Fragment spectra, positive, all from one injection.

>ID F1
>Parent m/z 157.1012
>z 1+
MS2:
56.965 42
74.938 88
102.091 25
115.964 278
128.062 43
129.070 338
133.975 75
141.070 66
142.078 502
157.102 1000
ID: Ion formula probably C12H13+. Eluted at 313 s.
Fragment ions: 129.070 C10H9+; 141.070 C11H9+; 142.078 C11H10+•; 157.102 precursor

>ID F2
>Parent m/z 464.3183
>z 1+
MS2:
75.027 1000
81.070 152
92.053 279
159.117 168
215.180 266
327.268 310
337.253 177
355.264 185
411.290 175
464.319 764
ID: Ion formula probably C27H46NO3S+. Eluted at 322 s.
Fragment ions: 75.027 C3H7S+; 81.070 C6H9+; 92.053 C3H10NS+; 159.117 C12H15+; 215.180 C16H23+; 327.268 C23H35O+; 337.253 C24H33O+; 355.264 C24H35O2+; 464.319 precursor
Possible structures for C27H45NO3S [M+H]+ (probability): 12% CSCCNC(=O)CCC(C)C1CCC2C3CCC4CC(O)CCC4(C)C3CC(=O)C12C (in silico); 88% not listed

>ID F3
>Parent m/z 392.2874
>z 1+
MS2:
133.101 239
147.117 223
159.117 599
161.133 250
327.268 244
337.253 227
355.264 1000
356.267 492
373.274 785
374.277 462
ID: C24H39O4+; most likely C24H38O4 as [M+H]+. No structure assigned. The selected precursor is its M+1 isotope peak. Eluted at 313 s.

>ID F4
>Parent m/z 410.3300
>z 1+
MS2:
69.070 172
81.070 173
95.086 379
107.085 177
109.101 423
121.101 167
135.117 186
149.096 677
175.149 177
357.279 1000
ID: Fragments with one fitting formula: 149.096 C10H13O+, 135.117 C10H15+, 121.101 C9H13+, 109.101 C8H13+, 107.085 C8H11+, 95.086 C7H11+, 81.070 C6H9+, 69.070 C5H9+. Eluted at 328 s.

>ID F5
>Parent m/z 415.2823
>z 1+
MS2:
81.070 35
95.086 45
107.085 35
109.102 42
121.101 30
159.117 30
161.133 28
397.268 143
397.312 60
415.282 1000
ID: C24H40NaO4+; most likely C24H40O4 as [M+Na]+. No structure assigned. Class: Steroids and steroid derivatives. Eluted at 319 s.
Fragment ions: 81.070 C6H9+; 95.086 C7H11+; 107.085 C8H11+; 109.102 C8H13+; 121.101 C9H13+; 159.117 C12H15+; 161.133 C12H17+; 415.282 precursor
Possible structures for C24H40O4 [M+Na]+ (probability): 11% Isodeoxycholic acid, CC(CCC(=O)O)C1CCC2C3C(O)CC4CCCCC4(C)C3CC(O)C12C; 7% Deoxycholic acid, CC(CCC(=O)O)C1CCC2C3CCC4CC(O)CCC4(C)C3CC(O)C12C; 6% 3alpha,7alpha,12alpha-Trihydroxy-5beta-cholan-24-al, CC(CCC=O)C1CCC2C3C(O)CC4CC(O)CCC4(C)C3CC(O)C12C; 5% CC(CCC(=O)O)C1CCC2C3CCC4CC(O)CCC4(C)C3C(O)CC12C; 5% Avideoxycholic acid, CC(CCC(=O)O)C1C(O)CC2C3CCC4CC(O)CCC4(C)C3CCC21C; 66% not listed

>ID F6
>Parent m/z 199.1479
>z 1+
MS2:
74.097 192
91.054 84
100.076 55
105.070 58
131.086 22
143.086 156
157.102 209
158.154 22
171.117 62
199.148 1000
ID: Ion formula probably C15H19+. Eluted at 316 s.
Fragment ions: 91.054 C7H7+; 105.070 C8H9+; 131.086 C10H11+; 143.086 C11H11+; 157.102 C12H13+; 171.117 C13H15+; 199.148 precursor

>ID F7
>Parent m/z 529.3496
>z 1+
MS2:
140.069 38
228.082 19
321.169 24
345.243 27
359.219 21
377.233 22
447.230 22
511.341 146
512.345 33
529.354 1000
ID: Ion formula probably C30H50NaO6+. Eluted at 312 s.
Fragment ions: 345.243 C22H33O3+; 359.219 C20H32NaO4+; 377.233 C22H33O5+; 511.341 C30H48NaO5+; 529.354 precursor

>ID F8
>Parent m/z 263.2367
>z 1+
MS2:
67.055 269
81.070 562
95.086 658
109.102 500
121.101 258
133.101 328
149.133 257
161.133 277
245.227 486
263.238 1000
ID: Ion formula C18H31O+; adduct and structure open. Eluted at 323 s.
Fragment ions: 67.055 C5H7+; 81.070 C6H9+; 95.086 C7H11+; 109.102 C8H13+; 121.101 C9H13+; 133.101 C10H13+; 149.133 C11H17+; 161.133 C12H17+; 245.227 C18H29+; 263.238 precursor

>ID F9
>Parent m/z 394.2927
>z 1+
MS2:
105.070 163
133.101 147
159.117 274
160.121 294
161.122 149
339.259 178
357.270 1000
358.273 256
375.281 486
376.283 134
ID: Fragments with one fitting formula: 159.117 C12H15+, 133.101 C10H13+, 105.070 C8H9+. Eluted at 315 s.

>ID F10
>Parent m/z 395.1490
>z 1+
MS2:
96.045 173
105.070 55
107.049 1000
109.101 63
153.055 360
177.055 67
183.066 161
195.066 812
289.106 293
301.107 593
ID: Tentatively COc1cc(O)c(Cc2ccccc2O)c(O)c1C(=O)CCc1ccc(O)cc1 (C23H22O6, [M+H]+). Eluted at 337 s.
Fragment ions: 105.070 C8H9+; 107.049 C7H7O+; 109.101 C8H13+; 153.055 C8H9O3+; 177.055 C10H9O3+; 183.066 C9H11O4+; 195.066 C10H11O4+; 289.106 C16H17O5+; 301.107 C17H17O5+
Possible structures for C23H22O6 [M+H]+ (probability): 57% COc1cc(O)c(Cc2ccccc2O)c(O)c1C(=O)CCc1ccc(O)cc1; 43% not listed

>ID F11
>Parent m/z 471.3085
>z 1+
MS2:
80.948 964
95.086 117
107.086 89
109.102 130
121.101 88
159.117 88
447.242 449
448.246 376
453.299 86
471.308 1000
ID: C27H44NaO5+; most likely C27H44O5 as [M+Na]+. No structure assigned. Much of the strong signal is not assigned to this ion. Eluted at 318 s.

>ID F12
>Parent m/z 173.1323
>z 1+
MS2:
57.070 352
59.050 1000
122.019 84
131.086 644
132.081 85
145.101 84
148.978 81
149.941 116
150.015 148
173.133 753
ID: Ion formula C13H17+; adduct and structure open. A better scan would help confirm this. Eluted at 339 s.

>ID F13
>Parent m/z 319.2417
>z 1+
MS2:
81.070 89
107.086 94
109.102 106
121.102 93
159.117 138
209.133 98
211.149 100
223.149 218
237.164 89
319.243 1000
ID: Ion formula probably C24H31+. A better scan would help confirm this. Eluted at 316 s.
Fragment ions: 81.070 C6H9+; 107.086 C8H11+; 109.102 C8H13+; 121.102 C9H13+; 159.117 C12H15+; 209.133 C16H17+; 211.149 C16H19+; 223.149 C17H19+; 237.164 C18H21+; 319.243 precursor

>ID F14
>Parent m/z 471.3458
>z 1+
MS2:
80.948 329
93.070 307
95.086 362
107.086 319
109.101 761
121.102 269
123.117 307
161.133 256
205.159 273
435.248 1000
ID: C30H47O4+; most likely C30H46O4 as [M+H]+. No structure assigned. Eluted at 327 s.
Fragment ions: 93.070 C7H9+; 95.086 C7H11+; 107.086 C8H11+; 109.101 C8H13+; 121.102 C9H13+; 123.117 C9H15+; 161.133 C12H17+; 205.159 C14H21O+
Possible structures for C30H46O4 [M+H]+ (probability): 28% enoxolone, CC1(C(=O)O)CCC2(C)CCC3(C)C(=CC(=O)C4C5(C)CCC(O)C(C)(C)C5CCC43C)C2C1; 15% 11-Keto-beta-boswellic acid, CC1CCC2(C)CCC3(C)C(=C2C1C)CC(=O)C1C2(C)CCC(O)C(C)(C(=O)O)C2CCC13C; 10% C=C(C)C1CCC2(C(=O)O)CCC3(C)C(CCC4C5(C)CCC(=O)C(C)(C)C5C(O)CC43C)C12; 4% CC1CCCC2(C)CCC3(C)C(=CC(=O)C4C5(C)CCC(O)C(C)(C(=O)O)C5CCC43C)C12C; 43% not listed

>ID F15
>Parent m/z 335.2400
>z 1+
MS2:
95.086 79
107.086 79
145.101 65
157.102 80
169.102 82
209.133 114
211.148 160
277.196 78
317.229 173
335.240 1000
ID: Fragments with one fitting formula: 145.101 C11H13+, 107.086 C8H11+, 95.086 C7H11+. Eluted at 331 s.

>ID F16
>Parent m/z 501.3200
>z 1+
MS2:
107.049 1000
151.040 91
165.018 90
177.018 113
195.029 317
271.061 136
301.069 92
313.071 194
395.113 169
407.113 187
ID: Fragments with one fitting formula: 107.049 C7H7O+. Tentative formulas, best first: C30H45O6+ (score 0.27, explains 71%). Eluted at 314 s.

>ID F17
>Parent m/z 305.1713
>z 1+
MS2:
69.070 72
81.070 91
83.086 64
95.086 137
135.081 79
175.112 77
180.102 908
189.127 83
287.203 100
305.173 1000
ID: Fragments with one fitting formula: 135.081 C9H11O+, 95.086 C7H11+, 83.086 C6H11+, 81.070 C6H9+, 69.070 C5H9+. Tentative formulas, best first: C13H25N2O6+ (score 0.13, explains 65%). Eluted at 324 s.

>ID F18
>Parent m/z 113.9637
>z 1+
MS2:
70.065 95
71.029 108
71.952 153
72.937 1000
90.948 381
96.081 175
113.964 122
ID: Probably not a sample metabolite as such: iron adduct ion, FeC2H4NO+. Eluted at 336 s.

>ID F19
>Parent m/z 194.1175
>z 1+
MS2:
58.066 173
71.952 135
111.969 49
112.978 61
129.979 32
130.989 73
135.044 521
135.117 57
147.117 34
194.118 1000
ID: C11H16NO2+; most likely C11H16NO2 as [M]+. No structure assigned. Eluted at 322 s.
Fragment ions: 58.066 C3H8N+; 135.044 C8H7O2+; 135.117 C10H15+; 194.118 precursor
Possible structures for C11H16NO2 [M]+ (probability): 48% (4-carboxyphenyl)methyl-trimethylazanium, C[N+](C)(C)Cc1ccc(C(=O)O)cc1; 3% (3-carboxyphenyl)methyl-trimethylazanium, C[N+](C)(C)Cc1cccc(C(=O)O)c1; 49% not listed

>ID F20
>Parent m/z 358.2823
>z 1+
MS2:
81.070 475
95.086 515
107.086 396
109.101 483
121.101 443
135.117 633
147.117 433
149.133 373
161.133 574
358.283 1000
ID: Fragments with one fitting formula: 161.133 C12H17+, 149.133 C11H17+, 147.117 C11H15+, 135.117 C10H15+, 121.101 C9H13+, 109.101 C8H13+, 107.086 C8H11+, 95.086 C7H11+, 81.070 C6H9+. Eluted at 312 s.

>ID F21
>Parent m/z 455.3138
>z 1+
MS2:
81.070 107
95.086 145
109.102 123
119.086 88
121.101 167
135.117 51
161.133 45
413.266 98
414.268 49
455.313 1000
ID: Ion formula probably C27H44NaO4+. This ion alone may not settle the call. Eluted at 335 s.
Fragment ions: 81.070 C6H9+; 95.086 C7H11+; 109.102 C8H13+; 119.086 C9H11+; 121.101 C9H13+; 135.117 C10H15+; 161.133 C12H17+; 413.266 C24H38NaO4+; 455.313 precursor

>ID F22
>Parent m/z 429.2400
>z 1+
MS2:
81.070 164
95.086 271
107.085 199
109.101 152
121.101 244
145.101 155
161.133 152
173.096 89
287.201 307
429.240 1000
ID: Tentative formulas, best first: C22H38O6P+ (score 0.71, explains 92%). The first would be C22H37O6P as [M+H]+. If C22H38O6P+: main product ions: 287.201 C19H27O2+, 173.096 C12H13O+, 161.133 C12H17+, 145.101 C11H13+, 121.101 C9H13+, 109.101 C8H13+, 107.085 C8H11+, 95.086 C7H11+, 81.070 C6H9+. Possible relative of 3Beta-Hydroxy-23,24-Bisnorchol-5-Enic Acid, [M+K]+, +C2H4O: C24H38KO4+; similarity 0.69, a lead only. Eluted at 325 s.

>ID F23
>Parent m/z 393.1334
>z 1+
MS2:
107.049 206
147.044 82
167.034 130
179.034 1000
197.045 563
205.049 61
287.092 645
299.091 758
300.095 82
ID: Tentatively methylphelligrin A, COc1cc2c(c(O)c1Cc1ccccc1O)C(=O)CC(c1ccc(O)cc1)O2 or a related isomer (C23H20O6, [M+H]+). Eluted at 334 s.
Fragment ions: 107.049 C7H7O+; 147.044 C9H7O2+; 167.034 C8H7O4+; 179.034 C9H7O4+; 197.045 C9H9O5+; 205.049 C11H9O4+; 287.092 C16H15O5+; 299.091 C17H15O5+
Possible structures for C23H20O6 [M+H]+ (probability): 17% COc1cc(O)c(Cc2ccccc2O)c(O)c1C(=O)C=Cc1ccc(O)cc1; 14% methylphelligrin A, COc1cc2c(c(O)c1Cc1ccccc1O)C(=O)CC(c1ccc(O)cc1)O2; 11% Methylphelligrin B, COc1cc(O)c2c(c1Cc1ccccc1O)OC(c1ccc(O)cc1)CC2=O; 10% COc1cc(O)c(Cc2ccccc2O)c2c1C(=O)CC(c1ccc(O)cc1)O2 (in silico); 48% not listed

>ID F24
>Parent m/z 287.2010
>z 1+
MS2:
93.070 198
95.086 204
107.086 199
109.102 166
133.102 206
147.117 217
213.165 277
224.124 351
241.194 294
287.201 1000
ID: Ion formula C19H27O2+; adduct and structure open. Eluted at 324 s.
Fragment ions: 93.070 C7H9+; 95.086 C7H11+; 107.086 C8H11+; 109.102 C8H13+; 133.102 C10H13+; 147.117 C11H15+; 213.165 C16H21+; 241.194 C18H25+; 287.201 precursor

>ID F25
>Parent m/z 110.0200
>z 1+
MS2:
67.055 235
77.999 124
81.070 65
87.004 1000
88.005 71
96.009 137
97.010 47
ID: No confident match or formula. Eluted at 335 s.

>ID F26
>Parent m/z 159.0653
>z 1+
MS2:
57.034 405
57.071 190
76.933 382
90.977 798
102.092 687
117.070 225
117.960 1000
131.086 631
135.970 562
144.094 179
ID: Likely inorganic or metal-containing ion. A better scan would help confirm this. Eluted at 336 s.

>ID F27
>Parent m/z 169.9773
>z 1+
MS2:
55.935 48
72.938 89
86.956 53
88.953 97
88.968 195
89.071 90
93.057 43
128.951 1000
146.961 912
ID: Likely inorganic or metal-containing ion. Eluted at 335 s.

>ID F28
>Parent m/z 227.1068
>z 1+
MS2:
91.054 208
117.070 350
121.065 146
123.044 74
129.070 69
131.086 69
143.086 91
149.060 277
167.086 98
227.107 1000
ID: Tentatively Pinosylvin methyl ether, COc1cc(O)cc(C=Cc2ccccc2)c1 (C15H14O2, [M+H]+). Eluted at 332 s.
Fragment ions: 91.054 C7H7+; 117.070 C9H9+; 121.065 C8H9O+; 123.044 C7H7O2+; 129.070 C10H9+; 131.086 C10H11+; 143.086 C11H11+; 149.060 C9H9O2+; 167.086 C13H11+; 227.107 precursor
Possible structures for C15H14O2 [M+H]+ (probability): 65% Pinosylvin methyl ether, COc1cc(O)cc(C=Cc2ccccc2)c1; 4% C=C1C(OC)=CC(=O)C1C=Cc1ccccc1; 3% 5-methoxy-2-[(E)-2-phenylethenyl]phenol, COc1ccc(C=Cc2ccccc2)c(O)c1; 28% not listed

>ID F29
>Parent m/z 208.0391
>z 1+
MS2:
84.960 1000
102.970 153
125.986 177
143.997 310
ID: Probably not a sample metabolite as such: calcium adduct ion, CaC7H10N3O2+. Eluted at 339 s.

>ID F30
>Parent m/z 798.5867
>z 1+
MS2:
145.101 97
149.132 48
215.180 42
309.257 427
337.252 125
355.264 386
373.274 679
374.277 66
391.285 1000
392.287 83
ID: Likely 12-Ketolithocholic acid, CC(CCC(=O)O)C1CCC2C3CCC4CC(O)CCC4(C)C3CC(=O)C12C or a close isomer (C24H38O4, [2M+NH4]+). This ion alone may not settle the call. Eluted at 325 s.
Fragment ions: 145.101 C11H13+; 149.132 C11H17+; 215.180 C16H23+; 309.257 C23H33+; 337.252 C24H33O+; 355.264 C24H35O2+; 373.274 C24H37O3+; 391.285 C24H39O4+

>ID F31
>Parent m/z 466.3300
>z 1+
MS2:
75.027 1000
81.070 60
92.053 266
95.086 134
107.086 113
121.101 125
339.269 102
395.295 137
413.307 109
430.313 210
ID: Fragments with one fitting formula: 121.101 C9H13+, 107.086 C8H11+, 95.086 C7H11+, 81.070 C6H9+. Eluted at 318 s.

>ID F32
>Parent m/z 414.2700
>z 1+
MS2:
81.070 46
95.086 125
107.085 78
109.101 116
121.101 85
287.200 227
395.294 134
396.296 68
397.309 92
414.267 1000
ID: Fragments with one fitting formula: 121.101 C9H13+, 109.101 C8H13+, 107.085 C8H11+, 95.086 C7H11+, 81.070 C6H9+. Eluted at 330 s.

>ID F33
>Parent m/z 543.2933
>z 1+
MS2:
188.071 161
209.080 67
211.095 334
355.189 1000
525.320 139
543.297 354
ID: C29H44NaO8+; most likely C29H44O8 as [M+Na]+. No structure assigned. A better scan would help confirm this. Eluted at 318 s.
Fragment ions: 209.080 C9H14NaO4+; 211.095 C9H16NaO4+; 355.189 C20H28NaO4+; 543.297 precursor

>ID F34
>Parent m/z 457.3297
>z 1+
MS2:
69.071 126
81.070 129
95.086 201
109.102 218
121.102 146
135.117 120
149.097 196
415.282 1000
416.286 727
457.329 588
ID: Ion formula probably C27H46NaO4+. Eluted at 319 s.
Fragment ions: 69.071 C5H9+; 81.070 C6H9+; 95.086 C7H11+; 109.102 C8H13+; 121.102 C9H13+; 135.117 C10H15+; 149.097 C10H13O+; 415.282 C24H40NaO4+; 457.329 precursor
Possible structures for C27H46O4 [M+Na]+ (probability): 4% CC(C)OC1CC2CC(O)CCC2(C)C2CCC3(C)C(C(C)CCC(=O)O)CCC3C12; 3% CC(C)OC(=O)CCC(C)C1CCC2C3C(O)CC4CC(O)CCC4(C)C3CCC12C; 3% CC(C)OC(=O)CCC(C)C1CCC2C3CCC4CC(O)CCC4(C)C3CC(O)C12C (in silico); 90% not listed

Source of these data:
Source: Rattus norvegicus
Mass spectrometer: Q Exactive
Preparation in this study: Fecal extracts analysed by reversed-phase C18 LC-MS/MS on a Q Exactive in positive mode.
Treatment: prebiotic diet
Setting: normal light-dark cycle
Material: feces
Study: ONR Primary - Rat - fecal
